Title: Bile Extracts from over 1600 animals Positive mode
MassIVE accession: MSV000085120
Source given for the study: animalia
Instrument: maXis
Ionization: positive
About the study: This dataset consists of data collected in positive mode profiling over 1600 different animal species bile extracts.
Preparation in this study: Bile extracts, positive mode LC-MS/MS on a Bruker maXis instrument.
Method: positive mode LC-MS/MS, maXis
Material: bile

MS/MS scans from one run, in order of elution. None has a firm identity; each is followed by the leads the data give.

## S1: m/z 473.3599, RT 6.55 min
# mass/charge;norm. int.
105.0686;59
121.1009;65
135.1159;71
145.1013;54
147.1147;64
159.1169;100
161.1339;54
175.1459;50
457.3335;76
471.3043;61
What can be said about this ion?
Best ion formula, uncertain: C30H49O4+.
Peak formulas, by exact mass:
  105.0686: C8H9+
  121.1009: C9H13+
  135.1159: C10H15+
  145.1013: C11H13+
  159.1169: C12H15+
  457.3335: C29H45O4+ (CH4 lost)

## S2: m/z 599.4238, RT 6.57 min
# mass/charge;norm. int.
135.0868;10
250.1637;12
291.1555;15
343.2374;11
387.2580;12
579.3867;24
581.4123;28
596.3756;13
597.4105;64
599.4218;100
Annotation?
Mass differences fit H2O to 581.4123.

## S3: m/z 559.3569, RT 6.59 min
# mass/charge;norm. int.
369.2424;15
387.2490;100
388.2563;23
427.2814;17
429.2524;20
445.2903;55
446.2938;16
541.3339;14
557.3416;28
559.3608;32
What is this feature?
Tentative formulas, best first: C28H51N2O9+ (72% of fragment height).

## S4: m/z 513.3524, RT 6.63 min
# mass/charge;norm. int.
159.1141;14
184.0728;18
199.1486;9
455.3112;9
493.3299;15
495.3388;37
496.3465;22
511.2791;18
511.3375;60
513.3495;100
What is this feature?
Best ion formula, uncertain: C30H50NaO5+.

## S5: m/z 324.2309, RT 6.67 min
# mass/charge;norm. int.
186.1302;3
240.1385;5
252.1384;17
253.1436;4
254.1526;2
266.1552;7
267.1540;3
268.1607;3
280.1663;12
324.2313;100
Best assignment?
Best ion formula, uncertain: C22H30NO+. A better scan would help confirm this.
Peak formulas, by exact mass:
  240.1385: C16H18NO+ (C6H12 lost)
  252.1384: C17H18NO+ (C5H12 lost)
  254.1526: C17H20NO+ (C5H10 lost)
  266.1552: C18H20NO+ (C4H10 lost)
  324.2313: C22H30NO+ (precursor)

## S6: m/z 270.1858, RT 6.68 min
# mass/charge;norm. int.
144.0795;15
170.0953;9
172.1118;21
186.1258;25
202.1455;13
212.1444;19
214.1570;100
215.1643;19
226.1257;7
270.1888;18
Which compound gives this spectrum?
Ion C18H24NO+, likely [M+H]+ of C18H23NO; structure open.
Peak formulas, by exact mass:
  144.0795: C10H10N+
  170.0953: C12H12N+
  172.1118: C12H14N+ (C6H10O lost)
  186.1258: C13H16N+ (C5H8O lost)
  212.1444: C15H18N+ (C3H6O lost)
  214.1570: C15H20N+ (C3H4O lost)

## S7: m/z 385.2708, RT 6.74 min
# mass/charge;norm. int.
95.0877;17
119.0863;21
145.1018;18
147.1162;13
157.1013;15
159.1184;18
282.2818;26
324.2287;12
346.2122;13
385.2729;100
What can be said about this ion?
Best ion formula, uncertain: C18H42O6P+. Possibly formed in the source.

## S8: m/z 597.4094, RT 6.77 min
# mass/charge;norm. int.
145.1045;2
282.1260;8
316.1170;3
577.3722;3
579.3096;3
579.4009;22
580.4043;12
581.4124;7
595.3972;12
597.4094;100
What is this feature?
Best ion formula, uncertain: C32H60NaO8+. What was isolated is the M+2 isotope of that ion.

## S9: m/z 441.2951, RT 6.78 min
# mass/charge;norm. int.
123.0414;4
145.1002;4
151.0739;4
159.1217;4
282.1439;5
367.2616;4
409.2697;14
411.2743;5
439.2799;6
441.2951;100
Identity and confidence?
Tentative formulas, best first: C23H41N2O6+ (77% of fragment height). Mass differences fit CH4O to 409.2697.

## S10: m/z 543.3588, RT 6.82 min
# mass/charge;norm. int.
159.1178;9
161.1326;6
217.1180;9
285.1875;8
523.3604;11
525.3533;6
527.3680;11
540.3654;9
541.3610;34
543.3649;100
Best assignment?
Low-mass fragments fit 161.1326 C12H17+.

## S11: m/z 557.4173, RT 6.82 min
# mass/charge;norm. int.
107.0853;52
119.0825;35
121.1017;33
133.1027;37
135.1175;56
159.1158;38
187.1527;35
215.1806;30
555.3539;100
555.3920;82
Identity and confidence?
Best ion formula, uncertain: C35H57O5+. Much of the strong signal is not assigned to this ion.

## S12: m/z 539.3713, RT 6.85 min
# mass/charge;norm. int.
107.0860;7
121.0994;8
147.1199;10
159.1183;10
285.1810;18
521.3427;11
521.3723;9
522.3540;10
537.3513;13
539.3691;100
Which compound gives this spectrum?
Low-mass fragments fit 107.0860 C8H11+.

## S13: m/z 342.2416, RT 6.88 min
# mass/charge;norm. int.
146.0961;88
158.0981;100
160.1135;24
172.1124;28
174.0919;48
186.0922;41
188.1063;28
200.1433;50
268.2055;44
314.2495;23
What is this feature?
Best ion formula, uncertain: C22H32NO2+.
Peak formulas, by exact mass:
  146.0961: C10H12N+
  172.1124: C12H14N+
  174.0919: C11H12NO+
  186.0922: C12H12NO+
  188.1063: C12H14NO+
  200.1433: C14H18N+
  268.2055: C19H26N+ (C3H6O2 lost)
  314.2495: C21H32NO+ (CO lost)

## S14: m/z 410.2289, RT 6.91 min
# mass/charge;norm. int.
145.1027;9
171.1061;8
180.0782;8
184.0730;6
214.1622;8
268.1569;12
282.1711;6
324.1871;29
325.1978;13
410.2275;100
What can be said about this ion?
Unknown.

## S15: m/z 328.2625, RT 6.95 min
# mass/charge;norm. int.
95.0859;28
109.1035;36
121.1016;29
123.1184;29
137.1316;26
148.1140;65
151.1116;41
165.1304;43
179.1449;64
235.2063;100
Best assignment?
Low-mass fragments fit 121.1016 C9H13+, 95.0859 C7H11+.

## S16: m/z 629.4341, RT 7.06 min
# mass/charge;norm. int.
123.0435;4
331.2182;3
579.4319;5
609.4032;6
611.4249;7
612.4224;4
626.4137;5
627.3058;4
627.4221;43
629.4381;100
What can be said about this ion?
Best ion formula, uncertain: C40H60NaO4+. What was isolated is the M+2 isotope of that ion.

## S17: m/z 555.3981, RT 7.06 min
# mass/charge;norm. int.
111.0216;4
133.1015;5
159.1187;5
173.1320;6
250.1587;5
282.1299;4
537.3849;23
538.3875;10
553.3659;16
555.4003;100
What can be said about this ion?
Mass differences fit H2O to 537.3849. Low-mass fragments fit 133.1015 C10H13+.

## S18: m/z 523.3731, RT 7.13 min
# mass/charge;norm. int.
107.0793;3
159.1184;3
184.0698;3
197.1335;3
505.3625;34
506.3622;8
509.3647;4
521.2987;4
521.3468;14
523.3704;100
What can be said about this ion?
Mass differences fit H2O to 505.3625.

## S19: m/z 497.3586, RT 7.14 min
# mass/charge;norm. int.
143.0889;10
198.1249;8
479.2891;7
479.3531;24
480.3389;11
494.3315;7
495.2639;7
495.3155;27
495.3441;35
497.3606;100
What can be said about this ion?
Unassigned.

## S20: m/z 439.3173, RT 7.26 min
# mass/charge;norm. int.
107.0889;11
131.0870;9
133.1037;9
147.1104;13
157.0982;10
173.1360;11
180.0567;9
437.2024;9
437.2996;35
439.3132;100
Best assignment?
Unknown.

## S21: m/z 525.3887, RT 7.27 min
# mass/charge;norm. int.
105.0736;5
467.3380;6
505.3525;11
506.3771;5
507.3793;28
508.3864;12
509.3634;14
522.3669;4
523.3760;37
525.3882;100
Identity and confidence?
Mass differences fit H2O to 507.3793.

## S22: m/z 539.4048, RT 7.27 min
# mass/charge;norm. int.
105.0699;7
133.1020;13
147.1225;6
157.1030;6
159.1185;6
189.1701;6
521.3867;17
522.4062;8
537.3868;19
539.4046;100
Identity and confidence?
Best ion formula, uncertain: C31H57NO4P+. What was isolated is the M+1 isotope of that ion.

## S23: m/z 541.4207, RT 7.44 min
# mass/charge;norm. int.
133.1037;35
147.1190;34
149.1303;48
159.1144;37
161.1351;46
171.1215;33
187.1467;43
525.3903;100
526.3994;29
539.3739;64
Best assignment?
Not annotated.

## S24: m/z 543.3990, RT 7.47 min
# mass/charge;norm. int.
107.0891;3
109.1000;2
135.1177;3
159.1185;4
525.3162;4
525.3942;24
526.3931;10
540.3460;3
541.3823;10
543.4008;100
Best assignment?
Low-mass fragments fit 135.1177 C10H15+.

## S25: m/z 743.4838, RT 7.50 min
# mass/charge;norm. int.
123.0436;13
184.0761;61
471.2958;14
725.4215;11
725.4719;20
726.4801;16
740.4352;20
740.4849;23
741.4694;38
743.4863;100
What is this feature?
Mass differences fit H2O to 725.4719.

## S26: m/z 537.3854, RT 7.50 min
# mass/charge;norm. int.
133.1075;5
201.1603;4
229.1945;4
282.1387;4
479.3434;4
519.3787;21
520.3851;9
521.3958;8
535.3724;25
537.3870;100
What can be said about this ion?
Mass differences fit H2O to 519.3787.

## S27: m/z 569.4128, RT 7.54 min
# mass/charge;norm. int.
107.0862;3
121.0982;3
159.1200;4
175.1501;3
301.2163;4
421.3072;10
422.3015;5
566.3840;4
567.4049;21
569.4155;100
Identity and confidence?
Low-mass fragments fit 107.0862 C8H11+.

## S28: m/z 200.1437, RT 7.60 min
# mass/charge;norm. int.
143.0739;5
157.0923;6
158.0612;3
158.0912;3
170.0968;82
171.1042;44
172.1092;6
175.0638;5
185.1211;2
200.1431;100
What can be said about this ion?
Tentative formulas, best first: C14H18N+ (48% of fragment height). The first would be C14H17N as [M+H]+. Low-mass fragments fit 170.0968 C12H12N+.

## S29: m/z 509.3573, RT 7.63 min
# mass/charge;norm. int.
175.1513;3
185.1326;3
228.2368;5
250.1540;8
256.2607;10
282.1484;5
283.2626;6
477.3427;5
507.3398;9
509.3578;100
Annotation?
Tentative formulas, best first: C28H49N2O6+ (78% of fragment height).

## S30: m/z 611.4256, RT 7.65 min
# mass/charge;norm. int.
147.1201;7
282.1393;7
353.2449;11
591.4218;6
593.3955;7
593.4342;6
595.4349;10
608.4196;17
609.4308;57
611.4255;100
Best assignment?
Best ion formula, uncertain: C36H60NaO6+. A better scan would help confirm this.

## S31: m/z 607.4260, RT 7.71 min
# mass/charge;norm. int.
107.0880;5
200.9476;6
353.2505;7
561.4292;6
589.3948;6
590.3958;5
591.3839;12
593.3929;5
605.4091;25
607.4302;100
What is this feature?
No annotation.

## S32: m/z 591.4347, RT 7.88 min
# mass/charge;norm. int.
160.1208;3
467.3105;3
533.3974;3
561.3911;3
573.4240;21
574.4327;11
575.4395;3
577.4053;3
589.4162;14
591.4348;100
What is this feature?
Best ion formula, uncertain: C34H59N2O6+.
Peak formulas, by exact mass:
  467.3105: C25H43N2O6+
  533.3974: C31H53N2O5+ (C3H6O lost)
  561.3911: C32H53N2O6+ (C2H6 lost)
  573.4240: C34H57N2O5+ (H2O lost)
  591.4348: C34H59N2O6+ (precursor)

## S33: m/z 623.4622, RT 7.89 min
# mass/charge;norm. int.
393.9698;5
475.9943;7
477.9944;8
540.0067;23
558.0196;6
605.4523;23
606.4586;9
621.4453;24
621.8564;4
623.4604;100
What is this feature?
Mass differences fit H2O to 605.4523.

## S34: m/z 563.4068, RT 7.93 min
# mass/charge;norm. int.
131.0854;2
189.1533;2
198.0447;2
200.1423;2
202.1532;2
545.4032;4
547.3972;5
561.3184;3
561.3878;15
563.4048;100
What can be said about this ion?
Low-mass fragments fit 131.0854 C10H11+.
